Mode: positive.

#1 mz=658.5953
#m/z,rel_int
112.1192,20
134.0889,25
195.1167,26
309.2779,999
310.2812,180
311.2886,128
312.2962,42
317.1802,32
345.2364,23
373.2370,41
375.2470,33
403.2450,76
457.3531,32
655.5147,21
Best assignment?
Best ion formula, uncertain: C39H80NO6+. (p = 0.59). RT = 708 s.
Chance of each structure for C39H76O6 [M+NH4]+: 0.15 CCCCCCCCC=CCCCCCCCC(=O)OCCOCCOCCOCCOCCCCCCCCCCCCC (in silico); 0.85 other
Peak assignments: 309.2779 C20H37O2+

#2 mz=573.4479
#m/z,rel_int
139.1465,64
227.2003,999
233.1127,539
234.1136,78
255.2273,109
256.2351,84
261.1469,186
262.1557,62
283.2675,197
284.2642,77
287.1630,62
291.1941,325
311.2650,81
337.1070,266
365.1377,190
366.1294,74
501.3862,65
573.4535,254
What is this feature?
Formula: undetermined. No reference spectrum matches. RT = 706 s

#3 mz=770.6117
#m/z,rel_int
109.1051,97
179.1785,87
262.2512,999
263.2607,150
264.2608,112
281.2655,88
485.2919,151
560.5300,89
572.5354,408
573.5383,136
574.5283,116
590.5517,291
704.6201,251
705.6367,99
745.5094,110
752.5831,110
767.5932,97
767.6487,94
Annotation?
Likely formula C44H83NO9 ([M+H]+, ion C44H84NO9+). Likely class: Sphingolipids. (p = 0.91). RT = 712 s.
Peak assignments: 590.5517 C38H72NO3+; 574.5283 C38H70O3+•; 262.2512 C18H32N+; 179.1785 C13H23+

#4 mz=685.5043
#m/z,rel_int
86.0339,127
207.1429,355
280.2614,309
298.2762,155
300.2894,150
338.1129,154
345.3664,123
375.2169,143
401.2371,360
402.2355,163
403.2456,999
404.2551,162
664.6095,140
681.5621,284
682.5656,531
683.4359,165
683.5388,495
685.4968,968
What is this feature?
Formula: undetermined. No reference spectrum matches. RT = 710 s

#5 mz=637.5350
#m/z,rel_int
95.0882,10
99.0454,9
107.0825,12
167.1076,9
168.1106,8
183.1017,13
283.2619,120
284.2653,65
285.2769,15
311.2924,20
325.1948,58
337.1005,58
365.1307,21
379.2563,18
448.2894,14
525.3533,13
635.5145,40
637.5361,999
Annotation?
Best ion formula, uncertain: C39H73O6+. This scan alone may not settle the call. RT = 723 s

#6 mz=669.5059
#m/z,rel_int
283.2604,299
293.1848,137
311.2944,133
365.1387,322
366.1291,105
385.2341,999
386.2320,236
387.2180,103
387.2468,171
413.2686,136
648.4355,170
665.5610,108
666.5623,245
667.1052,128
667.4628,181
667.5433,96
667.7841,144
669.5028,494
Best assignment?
Best ion formula, uncertain: C42H69O6+. RT = 716 s

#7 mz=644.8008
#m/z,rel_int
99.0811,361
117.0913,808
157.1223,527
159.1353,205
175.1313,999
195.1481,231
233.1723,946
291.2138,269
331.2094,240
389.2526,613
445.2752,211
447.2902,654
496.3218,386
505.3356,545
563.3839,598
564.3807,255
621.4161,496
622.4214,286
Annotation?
Fragments with one fitting formula: 157.1223 C9H17O2+, 117.0913 C6H13O2+. Formula: undetermined. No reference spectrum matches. RT = 697 s

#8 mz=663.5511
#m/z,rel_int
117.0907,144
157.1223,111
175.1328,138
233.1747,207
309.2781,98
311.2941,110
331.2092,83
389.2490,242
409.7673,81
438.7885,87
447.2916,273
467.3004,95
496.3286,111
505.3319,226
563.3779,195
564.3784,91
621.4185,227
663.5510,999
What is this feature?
Fragments with one fitting formula: 157.1223 C9H17O2+, 117.0907 C6H13O2+. Formula: undetermined. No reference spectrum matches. RT = 733 s

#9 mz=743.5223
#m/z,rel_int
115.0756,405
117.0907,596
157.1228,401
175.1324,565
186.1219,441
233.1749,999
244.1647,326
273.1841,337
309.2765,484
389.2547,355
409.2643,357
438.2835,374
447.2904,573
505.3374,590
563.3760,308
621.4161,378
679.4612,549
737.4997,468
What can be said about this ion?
Fragments with one fitting formula: 117.0907 C6H13O2+, 115.0756 C6H11O2+. Formula: undetermined. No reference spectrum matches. RT = 695 s

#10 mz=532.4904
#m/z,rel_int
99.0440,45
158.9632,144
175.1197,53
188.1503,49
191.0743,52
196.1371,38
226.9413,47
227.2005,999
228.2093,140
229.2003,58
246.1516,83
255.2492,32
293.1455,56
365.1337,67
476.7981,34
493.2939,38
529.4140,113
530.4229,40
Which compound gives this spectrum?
Likely formula C31H62O5 ([M+NH4]+, ion C31H66NO5+). Likely class: Fatty Acyls. This scan alone may not settle the call. (p = 0.88). RT = 703 s.
Chance of each structure for C31H62O5 [M+NH4]+: 0.28 2-[2-(2-tridecoxyethoxy)ethoxy]ethyl dodecanoate, CCCCCCCCCCCCCOCCOCCOCCOC(=O)CCCCCCCCCCC; 0.72 other
Peak assignments: 227.2005 C14H27O2+; 99.0440 C5H7O2+

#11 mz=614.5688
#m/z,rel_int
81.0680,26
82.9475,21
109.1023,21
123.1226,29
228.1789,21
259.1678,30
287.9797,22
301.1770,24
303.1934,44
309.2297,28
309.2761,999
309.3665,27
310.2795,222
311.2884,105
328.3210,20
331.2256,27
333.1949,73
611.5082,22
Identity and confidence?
Best ion formula, uncertain: C37H76NO5+. This scan alone may not settle the call. RT = 730 s

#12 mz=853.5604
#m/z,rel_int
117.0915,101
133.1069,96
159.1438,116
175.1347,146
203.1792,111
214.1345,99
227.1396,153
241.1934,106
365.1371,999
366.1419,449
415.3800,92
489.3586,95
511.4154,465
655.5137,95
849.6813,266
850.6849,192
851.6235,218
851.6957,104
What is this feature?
Fragments with one fitting formula: 117.0915 C6H13O2+. Formula: undetermined. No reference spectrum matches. RT = 707 s

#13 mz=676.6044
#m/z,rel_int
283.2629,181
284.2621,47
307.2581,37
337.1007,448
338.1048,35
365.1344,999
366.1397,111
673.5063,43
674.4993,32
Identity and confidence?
Best ion formula, uncertain: C39H82NO7+. RT = 719 s

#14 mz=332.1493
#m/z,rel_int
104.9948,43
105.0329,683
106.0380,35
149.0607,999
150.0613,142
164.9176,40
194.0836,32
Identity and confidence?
Best ion formula, uncertain: C18H22NO5+. This scan alone may not settle the call. RT = 716 s

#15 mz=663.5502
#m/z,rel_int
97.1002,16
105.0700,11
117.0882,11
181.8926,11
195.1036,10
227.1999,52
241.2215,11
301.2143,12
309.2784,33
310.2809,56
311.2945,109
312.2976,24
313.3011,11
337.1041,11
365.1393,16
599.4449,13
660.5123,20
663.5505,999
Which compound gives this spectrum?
Best ion formula, uncertain: C41H75O6+. This scan alone may not settle the call. (p = 0.86). RT = 699 s.
Peak assignments: 663.5505 C41H75O6+ (precursor); 311.2945 C20H39O2+; 309.2784 C20H37O2+; 301.2143 C20H29O2+; 227.1999 C14H27O2+; 105.0700 C8H9+; 97.1002 C7H13+

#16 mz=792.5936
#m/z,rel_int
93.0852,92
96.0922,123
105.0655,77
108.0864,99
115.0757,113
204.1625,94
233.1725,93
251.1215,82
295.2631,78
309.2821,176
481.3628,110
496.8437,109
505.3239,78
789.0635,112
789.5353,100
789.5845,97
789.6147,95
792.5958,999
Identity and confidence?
Ion formula C44H83NNaO9+; adduct and structure open. Another ion of the same compound would help confirm this. RT = 711 s

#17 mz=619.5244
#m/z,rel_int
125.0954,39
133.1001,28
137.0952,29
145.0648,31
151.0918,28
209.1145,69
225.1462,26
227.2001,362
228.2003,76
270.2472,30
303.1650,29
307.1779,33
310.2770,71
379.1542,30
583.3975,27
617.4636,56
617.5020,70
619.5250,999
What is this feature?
Best ion formula, uncertain: C37H72NaO5+. Another ion of the same compound would help confirm this. (p = 0.74). RT = 706 s.
Peak assignments: 619.5250 C37H72NaO5+ (precursor); 227.2001 C14H27O2+; 225.1462 C11H22NaO3+; 209.1145 C10H18NaO3+; 145.0648 C10H9O+; 137.0952 C9H13O+; 133.1001 C10H13+; 125.0954 C8H13O+

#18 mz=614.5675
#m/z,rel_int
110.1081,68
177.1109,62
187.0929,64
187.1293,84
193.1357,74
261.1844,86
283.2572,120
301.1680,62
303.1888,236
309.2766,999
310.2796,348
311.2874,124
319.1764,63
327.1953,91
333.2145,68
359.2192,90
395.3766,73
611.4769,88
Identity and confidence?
Best ion formula, uncertain: C37H76NO5+. This scan alone may not settle the call. (p = 0.70). RT = 701 s.
Peak assignments: 309.2766 C20H37O2+; 261.1844 C17H25O2+

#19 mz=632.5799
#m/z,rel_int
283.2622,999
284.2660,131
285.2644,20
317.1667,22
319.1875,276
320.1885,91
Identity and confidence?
Tentatively CCCCCCCCCCCCCCCC(=O)OCCOCCOCCOCCOCCCCCCCCCCCCC or a related isomer (C37H74O6, [M+NH4]+). Likely class: Fatty Acyls. (p = 0.52). RT = 723 s.
Chance of each structure for C37H74O6 [M+NH4]+: 0.39 CCCCCCCCCCCCCCCC(=O)OCCOCCOCCOCCOCCCCCCCCCCCCC; 0.61 other
Peak assignments: 283.2622 C18H35O2+

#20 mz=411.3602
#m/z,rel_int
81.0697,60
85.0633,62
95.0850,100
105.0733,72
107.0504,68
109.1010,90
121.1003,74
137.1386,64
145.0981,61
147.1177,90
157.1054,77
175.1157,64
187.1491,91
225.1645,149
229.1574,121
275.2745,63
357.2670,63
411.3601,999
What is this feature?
Best ion formula, uncertain: C29H47O+. RT = 704 s

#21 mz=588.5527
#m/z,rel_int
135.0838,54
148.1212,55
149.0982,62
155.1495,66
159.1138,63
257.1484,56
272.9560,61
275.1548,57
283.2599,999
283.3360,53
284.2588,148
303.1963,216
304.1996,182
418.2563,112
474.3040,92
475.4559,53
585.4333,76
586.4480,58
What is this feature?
Best ion formula, uncertain: C35H74NO5+. This scan alone may not settle the call. Much of the strong signal is not assigned to this ion. RT = 694 s

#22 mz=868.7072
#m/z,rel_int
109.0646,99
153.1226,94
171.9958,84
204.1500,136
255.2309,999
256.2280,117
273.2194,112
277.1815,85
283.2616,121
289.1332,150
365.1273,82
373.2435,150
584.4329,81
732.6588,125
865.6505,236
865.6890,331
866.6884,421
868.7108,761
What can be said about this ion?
Fragments with one fitting formula: 109.0646 C7H9O+. Formula: undetermined. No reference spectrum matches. RT = 718 s

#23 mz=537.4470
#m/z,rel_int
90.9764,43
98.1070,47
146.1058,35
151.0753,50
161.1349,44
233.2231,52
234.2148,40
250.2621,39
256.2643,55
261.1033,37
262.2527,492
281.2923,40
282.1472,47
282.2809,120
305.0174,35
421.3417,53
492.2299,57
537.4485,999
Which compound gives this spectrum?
Ion formula C31H62NaO5+; adduct and structure open. Another ion of the same compound would help confirm this. RT = 701 s

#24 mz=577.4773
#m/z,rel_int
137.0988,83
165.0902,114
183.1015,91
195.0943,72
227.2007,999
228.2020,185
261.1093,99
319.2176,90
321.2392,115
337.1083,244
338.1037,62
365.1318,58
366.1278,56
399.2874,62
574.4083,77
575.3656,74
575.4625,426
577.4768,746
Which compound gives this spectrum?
Tentative formulas, best first: C31H65N2O7+, score 0.10. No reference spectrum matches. RT = 687 s

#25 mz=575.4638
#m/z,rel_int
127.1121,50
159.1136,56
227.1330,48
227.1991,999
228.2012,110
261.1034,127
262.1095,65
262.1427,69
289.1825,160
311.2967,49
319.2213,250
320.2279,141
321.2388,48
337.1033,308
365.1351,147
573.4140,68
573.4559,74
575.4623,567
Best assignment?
Best ion formula, uncertain: C36H63O5+. RT = 690 s

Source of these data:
Species: Homo sapiens
Acquired on: maXis
Study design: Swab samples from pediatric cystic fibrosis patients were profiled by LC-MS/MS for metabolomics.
Method: maXis LC-MS/MS
Clinical group: pediatric cystic fibrosis
Data set: Pediatric CF samples
MassIVE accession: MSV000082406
